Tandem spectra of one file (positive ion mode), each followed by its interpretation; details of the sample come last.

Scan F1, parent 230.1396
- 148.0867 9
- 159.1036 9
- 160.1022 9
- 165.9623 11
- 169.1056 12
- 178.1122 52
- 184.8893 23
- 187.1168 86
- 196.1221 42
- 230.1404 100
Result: Ion formula probably C12H16N5+. This scan alone may not settle the call. Some main peaks are unassigned, so the spectrum may be mixed. RT = 7.2 min

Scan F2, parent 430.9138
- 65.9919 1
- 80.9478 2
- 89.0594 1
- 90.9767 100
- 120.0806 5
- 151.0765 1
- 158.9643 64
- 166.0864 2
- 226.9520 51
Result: Likely salt cluster ion: C6H6O12Na7+. RT = 7.0 min

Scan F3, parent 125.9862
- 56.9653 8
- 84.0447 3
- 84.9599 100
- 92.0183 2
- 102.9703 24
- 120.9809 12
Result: Likely calcium adduct ion: CaC3H4NO2+. RT = 7.0 min

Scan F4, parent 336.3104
- 57.0705 25 C4H9+
- 71.0858 14 C5H11+
- 80.9479 8
- 85.1018 8 C6H13+
- 89.0597 100
- 90.9767 41
- 133.0860 24
- 151.0968 66 C6H15O4+
- 158.9645 12
- 319.2846 12 C18H39O4+
Result: [M+NH4]+ of C18H38O4; a weak lead is Triethylene Glycol Monododecyl Ether, CCCCCCCCCCCCOCCOCCOCCO or something close to it. RT = 7.1 min.
Possible structures for C18H38O4 [M+NH4]+ (probability): Triethylene Glycol Monododecyl Ether, CCCCCCCCCCCCOCCOCCOCCO (67%); 2-[2-[2-(10-methylundecoxy)ethoxy]ethoxy]ethanol, CC(C)CCCCCCCCCOCCOCCOCCO (3%); something else (30%)

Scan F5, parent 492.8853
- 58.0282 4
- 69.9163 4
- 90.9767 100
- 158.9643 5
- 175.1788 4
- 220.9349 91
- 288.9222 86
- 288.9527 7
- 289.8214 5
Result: Likely inorganic or metal-containing ion. RT = 7.1 min

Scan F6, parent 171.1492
- 72.0447 55 C3H6NO+
- 83.0858 14 C6H11+
- 88.9527 67
- 89.0711 79 C3H9N2O+
- 106.9630 21
- 124.9738 11
- 130.0614 12
- 130.9667 10
- 148.9771 17
- 171.1492 100 C9H19N2O+ (precursor)
Result: Ion C9H19N2O+, likely [M+H]+ of C9H18N2O; structure open. RT = 7.1 min.
Possible structures for C9H18N2O [M+H]+ (probability): 3-Cyclohexyl-1,1-dimethylurea, CN(C)C(=O)NC1CCCCC1 (32%); 1-Cyclohexyl-3-ethylurea, CCNC(=O)NC1CCCCC1 (4%); something else (64%)

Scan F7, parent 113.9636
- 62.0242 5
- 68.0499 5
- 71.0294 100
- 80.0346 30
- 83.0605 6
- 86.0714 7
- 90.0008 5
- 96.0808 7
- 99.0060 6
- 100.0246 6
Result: Likely iron adduct ion: FeC2H4NO+. This scan alone may not settle the call. RT = 7.0 min

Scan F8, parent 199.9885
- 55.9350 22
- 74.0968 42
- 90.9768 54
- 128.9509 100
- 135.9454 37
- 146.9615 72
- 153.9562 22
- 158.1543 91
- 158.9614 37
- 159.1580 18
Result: Likely inorganic or metal-containing ion. RT = 7.1 min
